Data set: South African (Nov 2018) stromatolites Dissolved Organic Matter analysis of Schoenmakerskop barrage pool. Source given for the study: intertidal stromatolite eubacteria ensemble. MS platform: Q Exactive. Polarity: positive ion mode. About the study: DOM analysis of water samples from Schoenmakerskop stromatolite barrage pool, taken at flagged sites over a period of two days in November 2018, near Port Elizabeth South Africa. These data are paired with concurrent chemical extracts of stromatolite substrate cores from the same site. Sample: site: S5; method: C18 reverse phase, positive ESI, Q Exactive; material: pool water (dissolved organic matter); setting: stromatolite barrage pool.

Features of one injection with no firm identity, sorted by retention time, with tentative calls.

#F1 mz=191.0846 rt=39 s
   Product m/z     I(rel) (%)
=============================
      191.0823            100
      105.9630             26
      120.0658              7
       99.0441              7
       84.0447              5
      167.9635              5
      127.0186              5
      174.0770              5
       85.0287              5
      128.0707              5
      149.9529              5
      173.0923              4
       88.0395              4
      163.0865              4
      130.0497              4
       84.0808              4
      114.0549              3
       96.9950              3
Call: Fragments with one fitting formula: 128.0707 C6H10NO2+, 114.0549 C5H8NO2+, 99.0441 C5H7O2+, 88.0395 C3H6NO2+, 85.0287 C4H5O2+, 84.0808 C5H10N+, 84.0447 C4H6NO+. Commonly read as 84.0447 (glutamate or glutamine fragment), though other structures fit.

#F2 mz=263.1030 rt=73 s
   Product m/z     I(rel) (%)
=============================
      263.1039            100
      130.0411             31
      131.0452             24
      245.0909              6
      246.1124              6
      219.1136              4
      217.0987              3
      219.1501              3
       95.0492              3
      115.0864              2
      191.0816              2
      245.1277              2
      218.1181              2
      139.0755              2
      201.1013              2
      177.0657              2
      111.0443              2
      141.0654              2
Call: Candidate ion formulas, none certain: C13H15N2O4+, score 0.92. If right, neutral C13H14N2O4, [M+H]+. Assuming C13H15N2O4+: assigned ions: 219.1136 C12H15N2O2+, 201.1013 C12H13N2O+, 191.0816 C10H11N2O2+, 177.0657 C9H9N2O2+, 141.0654 C6H9N2O2+, 139.0755 C8H11O2+, 131.0452 C4H7N2O3+, 115.0864 C5H11N2O+, 111.0443 C6H7O2+, 95.0492 C6H7O+. Precursor loses CO2 to 219.1136.

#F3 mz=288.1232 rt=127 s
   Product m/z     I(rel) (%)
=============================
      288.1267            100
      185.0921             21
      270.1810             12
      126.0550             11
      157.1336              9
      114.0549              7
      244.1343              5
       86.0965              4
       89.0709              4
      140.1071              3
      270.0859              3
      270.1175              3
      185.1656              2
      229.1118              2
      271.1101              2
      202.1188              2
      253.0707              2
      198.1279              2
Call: Precursor loses CO2 to 244.1343. Fragments with one fitting formula: 157.1336 C8H17N2O+, 140.1071 C8H14NO+, 126.0550 C6H8NO2+, 114.0549 C5H8NO2+, 89.0709 C3H9N2O+, 86.0965 C5H12N+. Commonly read as 86.0965 (leucine or isoleucine immonium), though other structures fit.

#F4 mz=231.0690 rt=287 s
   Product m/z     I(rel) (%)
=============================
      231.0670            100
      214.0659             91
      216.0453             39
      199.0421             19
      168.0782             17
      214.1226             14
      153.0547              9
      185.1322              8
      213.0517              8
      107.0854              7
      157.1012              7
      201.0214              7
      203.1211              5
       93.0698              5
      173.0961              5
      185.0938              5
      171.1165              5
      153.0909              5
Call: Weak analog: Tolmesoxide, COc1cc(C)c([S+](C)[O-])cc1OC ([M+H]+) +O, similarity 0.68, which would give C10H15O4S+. Candidate ion formulas, none certain: C10H15O4S+, score 0.68. If right, neutral C10H14O4S, [M+H]+. Assuming C10H15O4S+: fragment formulas: 201.0214 C8H9O4S+, 199.0421 C9H11O3S+, 153.0909 C9H13O2+, 153.0547 C8H9O3+, 107.0854 C8H11+, 93.0698 C7H9+. Precursor loses CH4O to 199.0421.

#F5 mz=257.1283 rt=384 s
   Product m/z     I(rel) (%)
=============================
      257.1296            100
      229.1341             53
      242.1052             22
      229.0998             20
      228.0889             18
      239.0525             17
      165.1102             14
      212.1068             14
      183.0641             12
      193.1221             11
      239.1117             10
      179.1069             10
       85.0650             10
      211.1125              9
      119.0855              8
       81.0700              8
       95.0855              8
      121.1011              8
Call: The ion is C15H17N2O2+. A better scan would help confirm this. (p = 0.92).
Assigned peaks: 81.0700 C6H9+; 85.0650 C5H9O+; 95.0855 C7H11+; 119.0855 C9H11+; 179.1069 C11H15O2+; 212.1068 C14H14NO+; 228.0889 C13H12N2O2+•; 229.1341 C14H17N2O+; 242.1052 C14H14N2O2+•; 257.1296 C15H17N2O2+ precursor

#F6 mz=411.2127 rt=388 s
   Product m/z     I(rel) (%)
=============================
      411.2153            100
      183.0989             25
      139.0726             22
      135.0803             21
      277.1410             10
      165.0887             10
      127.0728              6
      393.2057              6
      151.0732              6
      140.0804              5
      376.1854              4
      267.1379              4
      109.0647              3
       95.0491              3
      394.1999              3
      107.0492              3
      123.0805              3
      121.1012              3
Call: Ion formula probably C21H27N6O3+. A better scan would help confirm this. (p = 0.63).
Structure candidates for C21H26N6O3 [M+H]+, most likely first: CC(C)(c1ccc(O)cc1)c1ccc(OCC(O)CNc2nc(N)nc(N)n2)cc1 (in silico): 11%; other: 89%
Assigned peaks: 95.0491 C6H7O+; 107.0492 C7H7O+; 109.0647 C7H9O+; 135.0803 C9H11O+; 165.0887 C6H9N6+; 183.0989 C6H11N6O+; 277.1410 C12H17N6O2+; 411.2153 C21H27N6O3+ precursor

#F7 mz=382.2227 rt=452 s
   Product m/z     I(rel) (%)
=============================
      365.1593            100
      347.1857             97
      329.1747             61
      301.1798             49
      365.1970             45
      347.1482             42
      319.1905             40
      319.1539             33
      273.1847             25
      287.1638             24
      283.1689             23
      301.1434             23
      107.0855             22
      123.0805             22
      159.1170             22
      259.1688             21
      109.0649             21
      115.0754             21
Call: C20H32NO6+; most likely C20H28O6 as [M+NH4]+. No structure assigned. (p = 0.93).
Assigned peaks: 107.0855 C8H11+; 109.0649 C7H9O+; 115.0754 C6H11O2+; 159.1170 C12H15+; 259.1688 C17H23O2+; 273.1847 C18H25O2+; 283.1689 C19H23O2+; 287.1638 C18H23O3+; 301.1434 C18H21O4+; 301.1798 C19H25O3+; 319.1539 C18H23O5+; 319.1905 C19H27O4+; 329.1747 C20H25O4+; 347.1857 C20H27O5+; 365.1970 C20H29O6+

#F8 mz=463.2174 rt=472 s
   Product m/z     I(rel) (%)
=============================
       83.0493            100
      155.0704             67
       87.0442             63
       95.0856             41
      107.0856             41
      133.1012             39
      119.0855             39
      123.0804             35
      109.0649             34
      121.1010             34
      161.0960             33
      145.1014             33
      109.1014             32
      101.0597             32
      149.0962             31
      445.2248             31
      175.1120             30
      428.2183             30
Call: C21H35O11+; most likely C21H34O11 as [M+H]+. No structure assigned. Class: Carboxylic acids and derivatives. (p = 0.89).
Assigned peaks: 83.0493 C5H7O+; 87.0442 C4H7O2+; 95.0856 C7H11+; 101.0597 C5H9O2+; 107.0856 C8H11+; 109.0649 C7H9O+; 109.1014 C8H13+; 119.0855 C9H11+; 145.1014 C11H13+; 149.0962 C10H13O+; 155.0704 C8H11O3+; 161.0960 C11H13O+; 175.1120 C12H15O+

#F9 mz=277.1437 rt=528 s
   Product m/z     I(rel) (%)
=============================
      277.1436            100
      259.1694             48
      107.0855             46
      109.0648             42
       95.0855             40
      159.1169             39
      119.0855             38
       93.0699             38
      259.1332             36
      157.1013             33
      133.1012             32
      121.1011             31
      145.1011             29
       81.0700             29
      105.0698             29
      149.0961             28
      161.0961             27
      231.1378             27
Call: The ion is C16H21O4+. (p = 0.99).
Assigned peaks: 81.0700 C6H9+; 93.0699 C7H9+; 95.0855 C7H11+; 105.0698 C8H9+; 107.0855 C8H11+; 109.0648 C7H9O+; 119.0855 C9H11+; 145.1011 C11H13+; 149.0961 C10H13O+; 157.1013 C12H13+; 159.1169 C12H15+; 161.0961 C11H13O+; 231.1378 C15H19O2+; 259.1332 C16H19O3+; 277.1436 C16H21O4+ precursor

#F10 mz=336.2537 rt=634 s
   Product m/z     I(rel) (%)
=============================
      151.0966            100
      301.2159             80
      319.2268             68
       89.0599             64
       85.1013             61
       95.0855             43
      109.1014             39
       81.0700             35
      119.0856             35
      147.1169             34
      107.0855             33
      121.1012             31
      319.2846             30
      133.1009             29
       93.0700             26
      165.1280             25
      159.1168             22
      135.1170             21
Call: C20H34NO3+; most likely C20H30O3 as [M+NH4]+. No structure assigned. (p = 0.98).
Assigned peaks: 81.0700 C6H9+; 85.1013 C6H13+; 93.0700 C7H9+; 95.0855 C7H11+; 107.0855 C8H11+; 109.1014 C8H13+; 119.0856 C9H11+; 135.1170 C10H15+; 147.1169 C11H15+; 159.1168 C12H15+; 165.1280 C11H17O+; 301.2159 C20H29O2+; 319.2268 C20H31O3+

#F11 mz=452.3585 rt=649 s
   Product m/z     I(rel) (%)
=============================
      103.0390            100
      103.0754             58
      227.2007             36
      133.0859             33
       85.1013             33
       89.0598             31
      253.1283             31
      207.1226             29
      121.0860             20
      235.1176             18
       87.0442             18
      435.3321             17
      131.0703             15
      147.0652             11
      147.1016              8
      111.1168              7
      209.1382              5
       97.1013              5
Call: [M+NH4]+ of C23H46O7; a weak lead is CCCCCCCCCCCCCOCCOCCOCCOCCOCC(=O)O or something close to it. Class: Carboxylic acids and derivatives. (p = 0.56).
Structure candidates for C23H46O7 [M+NH4]+, most likely first: CCCCCCCCCCCCCOCCOCCOCCOCCOCC(=O)O: 56%; other: 44%
Assigned peaks: 85.1013 C6H13+; 87.0442 C4H7O2+; 89.0598 C4H9O2+; 97.1013 C7H13+; 103.0390 C4H7O3+; 103.0754 C5H11O2+; 111.1168 C8H15+; 131.0703 C6H11O3+; 147.0652 C6H11O4+; 147.1016 C7H15O3+; 207.1226 C9H19O5+; 209.1382 C9H21O5+; 227.2007 C14H27O2+; 235.1176 C10H19O6+; 253.1283 C10H21O7+; 435.3321 C23H47O7+

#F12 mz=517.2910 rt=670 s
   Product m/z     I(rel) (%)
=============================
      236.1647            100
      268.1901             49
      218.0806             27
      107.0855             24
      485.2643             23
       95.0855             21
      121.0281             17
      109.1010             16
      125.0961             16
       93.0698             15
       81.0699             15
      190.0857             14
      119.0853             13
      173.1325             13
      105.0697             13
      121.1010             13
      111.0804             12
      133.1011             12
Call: Ion formula probably C28H41N2O7+. (p = 0.63).
Assigned peaks: 81.0699 C6H9+; 93.0698 C7H9+; 95.0855 C7H11+; 105.0697 C8H9+; 107.0855 C8H11+; 109.1010 C8H13+; 111.0804 C7H11O+; 119.0853 C9H11+; 121.0281 C7H5O2+; 125.0961 C8H13O+; 173.1325 C13H17+; 190.0857 C11H12NO2+; 218.0806 C12H12NO3+; 236.1647 C14H22NO2+; 268.1901 C15H26NO3+; 485.2643 C27H37N2O6+

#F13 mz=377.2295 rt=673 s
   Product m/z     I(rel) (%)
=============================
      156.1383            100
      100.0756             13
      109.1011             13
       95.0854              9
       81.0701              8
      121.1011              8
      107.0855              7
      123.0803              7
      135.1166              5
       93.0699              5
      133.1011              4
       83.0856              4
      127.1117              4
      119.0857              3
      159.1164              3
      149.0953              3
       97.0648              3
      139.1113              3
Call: Candidate ion formulas, none certain: C17H33N2O7+, score 0.08. Fragments with one fitting formula: 156.1383 C9H18NO+, 135.1166 C10H15+, 109.1011 C8H13+, 107.0855 C8H11+, 100.0756 C5H10NO+, 95.0854 C7H11+, 81.0701 C6H9+.

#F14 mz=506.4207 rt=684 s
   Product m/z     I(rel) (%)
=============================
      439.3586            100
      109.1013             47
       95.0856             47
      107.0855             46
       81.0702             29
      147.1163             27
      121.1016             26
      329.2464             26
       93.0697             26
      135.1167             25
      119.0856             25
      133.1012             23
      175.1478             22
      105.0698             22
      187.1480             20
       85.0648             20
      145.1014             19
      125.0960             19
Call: C31H56NO4+; most likely C31H52O4 as [M+NH4]+. No structure assigned. (p = 0.96).
Assigned peaks: 81.0702 C6H9+; 85.0648 C5H9O+; 93.0697 C7H9+; 95.0856 C7H11+; 105.0698 C8H9+; 107.0855 C8H11+; 109.1013 C8H13+; 119.0856 C9H11+; 125.0960 C8H13O+; 135.1167 C10H15+; 145.1014 C11H13+; 147.1163 C11H15+; 175.1478 C13H19+; 187.1480 C14H19+

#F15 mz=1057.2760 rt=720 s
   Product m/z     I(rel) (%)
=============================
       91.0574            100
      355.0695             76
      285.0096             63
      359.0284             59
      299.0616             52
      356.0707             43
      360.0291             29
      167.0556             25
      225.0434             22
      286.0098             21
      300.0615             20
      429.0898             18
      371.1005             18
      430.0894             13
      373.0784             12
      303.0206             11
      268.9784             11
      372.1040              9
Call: Likely siloxane background ion. (p = 0.95)

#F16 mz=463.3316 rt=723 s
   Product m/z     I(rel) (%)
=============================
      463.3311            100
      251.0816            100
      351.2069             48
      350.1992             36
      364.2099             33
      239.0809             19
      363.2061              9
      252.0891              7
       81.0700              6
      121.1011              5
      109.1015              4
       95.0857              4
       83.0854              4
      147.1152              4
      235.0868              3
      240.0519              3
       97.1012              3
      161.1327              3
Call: [M+H]+ of C30H42N2O2; a weak lead is 1,4-bis(octylamino)anthracene-9,10-dione, CCCCCCCCNc1ccc(NCCCCCCCC)c2c1C(=O)c1ccccc1C2=O or something close to it. Class: Anthracenes. (p = 0.52).
Structure candidates for C30H42N2O2 [M+H]+, most likely first: 1,4-bis(octylamino)anthracene-9,10-dione, CCCCCCCCNc1ccc(NCCCCCCCC)c2c1C(=O)c1ccccc1C2=O: 26%; 1,4-bis(2-ethylhexylamino)anthracene-9,10-dione, CCCCC(CC)CNc1ccc(NCC(CC)CCCC)c2c1C(=O)c1ccccc1C2=O: 26%; other: 48%
Assigned peaks: 81.0700 C6H9+; 83.0854 C6H11+; 95.0857 C7H11+; 109.1015 C8H13+; 239.0809 C14H11N2O2+; 251.0816 C15H11N2O2+; 350.1992 C22H26N2O2+•; 351.2069 C22H27N2O2+; 363.2061 C23H27N2O2+; 463.3311 C30H43N2O2+ precursor

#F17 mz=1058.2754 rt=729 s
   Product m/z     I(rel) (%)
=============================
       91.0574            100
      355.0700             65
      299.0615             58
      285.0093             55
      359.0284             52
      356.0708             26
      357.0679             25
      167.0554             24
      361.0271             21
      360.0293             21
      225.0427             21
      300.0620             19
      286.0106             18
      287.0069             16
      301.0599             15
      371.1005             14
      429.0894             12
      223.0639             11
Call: Likely siloxane background ion. (p = 0.95)

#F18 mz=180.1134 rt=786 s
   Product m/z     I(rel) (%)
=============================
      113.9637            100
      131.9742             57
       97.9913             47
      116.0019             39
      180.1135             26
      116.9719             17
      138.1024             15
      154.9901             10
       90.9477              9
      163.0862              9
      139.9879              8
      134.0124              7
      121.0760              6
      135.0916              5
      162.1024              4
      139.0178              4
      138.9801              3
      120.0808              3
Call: The ion is C9H14N3O+. A better scan would help confirm this. Much of the strong signal is not assigned to this ion.
